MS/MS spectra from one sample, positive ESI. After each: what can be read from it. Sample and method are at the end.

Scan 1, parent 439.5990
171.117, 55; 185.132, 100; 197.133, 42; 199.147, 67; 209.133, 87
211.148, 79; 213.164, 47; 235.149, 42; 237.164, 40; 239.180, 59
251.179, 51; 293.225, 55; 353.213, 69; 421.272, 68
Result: Small ions: 171.117 C13H15+. No formula scored well. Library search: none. tR 795 s.

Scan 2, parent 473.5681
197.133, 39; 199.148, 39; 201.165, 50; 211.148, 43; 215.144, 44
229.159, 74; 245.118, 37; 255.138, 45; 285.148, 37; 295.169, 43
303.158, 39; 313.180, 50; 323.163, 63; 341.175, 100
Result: No formula scored well. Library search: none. tR 836 s.

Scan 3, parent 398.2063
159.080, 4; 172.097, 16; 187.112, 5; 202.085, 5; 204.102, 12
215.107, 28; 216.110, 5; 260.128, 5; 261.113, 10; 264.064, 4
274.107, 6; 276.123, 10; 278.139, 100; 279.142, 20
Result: Tentative formulas, best first: C22H28N3O4+ (score 0.48, explains 83%). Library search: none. tR 369 s.

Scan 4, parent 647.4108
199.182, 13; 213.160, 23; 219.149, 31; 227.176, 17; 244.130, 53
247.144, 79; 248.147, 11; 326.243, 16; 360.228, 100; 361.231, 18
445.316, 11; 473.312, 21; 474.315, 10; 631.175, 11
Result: Tentative composition C33H55N6O7+. Confidence 0.57. tR 374 s.
Annotated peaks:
- 199.182 C11H23N2O+
- 213.160 C11H21N2O2+
- 219.149 C13H19N2O+
- 227.176 C12H23N2O2+
- 244.130 C10H18N3O4+
- 247.144 C14H19N2O2+
- 326.243 C17H32N3O3+
- 360.228 C20H30N3O3+
- 473.312 C26H41N4O4+

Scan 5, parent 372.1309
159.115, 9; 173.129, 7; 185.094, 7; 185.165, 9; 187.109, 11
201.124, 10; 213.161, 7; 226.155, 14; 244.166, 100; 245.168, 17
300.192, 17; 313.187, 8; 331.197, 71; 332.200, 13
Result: Tentative composition C16H23ClN3O5+. tR 208 s.

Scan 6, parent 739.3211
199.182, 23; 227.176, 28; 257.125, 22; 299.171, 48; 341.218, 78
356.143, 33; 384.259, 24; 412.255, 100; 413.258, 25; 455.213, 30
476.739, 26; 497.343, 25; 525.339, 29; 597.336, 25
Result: Tentative formulas, best first: C30H51N4O17+ (score 0.12, explains 87%). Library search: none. tR 334 s.

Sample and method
Species: Sorangium cellulosum
MS platform: maXis 4G
Extract: culture extract
Medium: M medium
Strain: So ceGT47
Method: SPL-MS2
Title: Sorangium cellulosum So ce38 and So ceGT47, various media, auto-MS2 and SPL-MS2
Keywords: myxobacteria, Sorangium cellulosum, SPL-MS2
